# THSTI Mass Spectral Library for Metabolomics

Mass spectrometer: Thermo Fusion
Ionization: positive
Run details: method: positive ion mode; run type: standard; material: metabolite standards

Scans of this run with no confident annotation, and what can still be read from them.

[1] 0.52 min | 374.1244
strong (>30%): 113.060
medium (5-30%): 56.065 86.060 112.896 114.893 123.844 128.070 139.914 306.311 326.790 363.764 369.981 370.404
By mass alone: 128.070 C6H10NO2+, 113.060 C6H9O2+, 86.060 C4H8NO+. Formula candidates: C19H20NO7+ (41% of fragment height). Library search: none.

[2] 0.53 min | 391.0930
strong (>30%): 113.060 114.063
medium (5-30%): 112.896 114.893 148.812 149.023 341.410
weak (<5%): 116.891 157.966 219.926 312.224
By mass alone: 149.023 C8H5O3+, 113.060 C6H9O2+. Formula: undetermined. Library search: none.

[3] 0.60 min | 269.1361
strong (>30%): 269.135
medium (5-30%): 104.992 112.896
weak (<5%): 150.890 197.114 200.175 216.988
Best ion formula, uncertain: C12H22NaO5+. This ion alone may not settle the call.

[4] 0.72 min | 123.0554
strong (>30%): 80.049 [C5H6N+ (loss of HNCO)] 123.055 [C6H7N2O+ (precursor)]
medium (5-30%): 78.034 [C5H4N+ (loss of CH3NO)] 96.044 [C5H6NO+ (loss of HCN)]
weak (<5%): 65.045 82.052 93.130 106.028 [C6H4NO+ (loss of NH3)]
Likely Nicotinamide, NC(=O)c1cccnc1 (C6H6N2O, [M+H]+). Class: Pyridines and derivatives.
Structure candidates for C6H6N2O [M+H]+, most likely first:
- Nicotinamide, NC(=O)c1cccnc1: 90%
- not listed: 10%

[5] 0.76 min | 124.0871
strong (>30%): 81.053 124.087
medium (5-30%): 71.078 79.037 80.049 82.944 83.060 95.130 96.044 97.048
Likely formula C6H9N3 ([M+H]+, ion C6H10N3+).

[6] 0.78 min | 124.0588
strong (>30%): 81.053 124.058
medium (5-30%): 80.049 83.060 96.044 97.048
The ion is C6H7N2O+. The selected precursor is its M+1 isotope peak.

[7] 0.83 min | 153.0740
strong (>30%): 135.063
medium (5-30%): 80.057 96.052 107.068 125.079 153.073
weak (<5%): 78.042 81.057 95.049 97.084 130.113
The ion is C8H10NO2+. The selected precursor is its M+1 isotope peak.

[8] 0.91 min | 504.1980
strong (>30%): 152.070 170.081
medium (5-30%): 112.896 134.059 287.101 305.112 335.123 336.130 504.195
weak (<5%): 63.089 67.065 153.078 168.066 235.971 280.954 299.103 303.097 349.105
By mass alone: 170.081 C8H12NO3+, 152.070 C8H10NO2+, 134.059 C8H8NO+. Formula: undetermined. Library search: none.

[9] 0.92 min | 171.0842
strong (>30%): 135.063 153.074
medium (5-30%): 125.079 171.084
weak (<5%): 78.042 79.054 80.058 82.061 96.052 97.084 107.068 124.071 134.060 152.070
Best ion formula, uncertain: C8H12NO3+. The selected precursor is its M+1 isotope peak.

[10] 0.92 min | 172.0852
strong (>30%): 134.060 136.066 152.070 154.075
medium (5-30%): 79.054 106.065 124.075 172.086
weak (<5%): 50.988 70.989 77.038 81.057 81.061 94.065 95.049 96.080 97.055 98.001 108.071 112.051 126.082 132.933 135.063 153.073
Mass differences fit H2O to 154.075. By mass alone: 124.075 C7H10NO+, 106.065 C7H8N+, 79.054 C6H7+. Formula: undetermined. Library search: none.

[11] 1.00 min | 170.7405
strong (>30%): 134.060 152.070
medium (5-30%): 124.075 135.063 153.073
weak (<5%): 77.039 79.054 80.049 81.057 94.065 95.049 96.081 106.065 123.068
Formula: undetermined. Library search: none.

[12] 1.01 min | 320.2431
strong (>30%): 86.096 [C5H12N+] 146.117 [C7H16NO2+ (loss of C9H18O3)] 320.242 [C16H34NO5+ (precursor)]
weak (<5%): 117.091
Best ion formula, uncertain: C16H34NO5+.

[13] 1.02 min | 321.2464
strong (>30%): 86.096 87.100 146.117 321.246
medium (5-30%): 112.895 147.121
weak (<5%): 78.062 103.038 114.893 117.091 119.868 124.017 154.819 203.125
By mass alone: 86.096 C5H12N+. Formula: undetermined. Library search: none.

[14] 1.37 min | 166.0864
strong (>30%): 120.081 [C8H10N+ (loss of CH2O2)]
medium (5-30%): 103.054 [C8H7+ (loss of CH5NO2)] 120.020 124.087
weak (<5%): 91.054 93.070 95.049 122.976 135.925 143.035 166.086 [C9H12NO2+ (precursor)]
[M+H]+ of C9H11NO2; best candidate, uncertain: Phenylalanine, NC(Cc1ccccc1)C(=O)O. Class: Carboxylic acids and derivatives.
Structure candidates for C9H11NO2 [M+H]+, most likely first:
- Phenylalanine, NC(Cc1ccccc1)C(=O)O: 57%
- not listed: 43%

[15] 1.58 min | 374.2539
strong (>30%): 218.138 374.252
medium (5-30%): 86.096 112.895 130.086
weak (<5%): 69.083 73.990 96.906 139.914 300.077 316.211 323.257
Formula candidates: C19H36NO6+ (54% of fragment height). Assuming C19H36NO6+: peaks explained: 316.211 C16H30NO5+, 218.138 C10H20NO4+, 130.086 C6H12NO2+, 86.096 C5H12N+. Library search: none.

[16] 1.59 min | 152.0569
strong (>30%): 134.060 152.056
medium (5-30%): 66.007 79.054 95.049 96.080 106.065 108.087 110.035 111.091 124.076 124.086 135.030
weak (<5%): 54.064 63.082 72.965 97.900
The ion is C5H6N5O+. Some main peaks are unassigned, so the spectrum may be mixed.

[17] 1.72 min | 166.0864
strong (>30%): 103.054 [C8H7+ (loss of CH5NO2)] 120.081 [C8H10N+ (loss of CH2O2)] 124.087
medium (5-30%): 93.070 [C7H9+ (loss of C2H3NO2)] 104.135 151.900
[M+H]+ of C9H11NO2; best candidate, uncertain: Phenylalanine, NC(Cc1ccccc1)C(=O)O. Class: Carboxylic acids and derivatives.
Structure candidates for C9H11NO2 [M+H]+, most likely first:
- Phenylalanine, NC(Cc1ccccc1)C(=O)O: 56%
- not listed: 44%

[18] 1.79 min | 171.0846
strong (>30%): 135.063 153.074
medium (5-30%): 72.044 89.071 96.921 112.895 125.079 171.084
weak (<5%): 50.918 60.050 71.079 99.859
The ion is C8H12NO3+. The selected precursor is its M+1 isotope peak.

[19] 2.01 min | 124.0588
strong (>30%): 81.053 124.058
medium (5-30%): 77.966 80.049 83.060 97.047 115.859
The ion is C6H7N2O+. The selected precursor is its M+1 isotope peak.
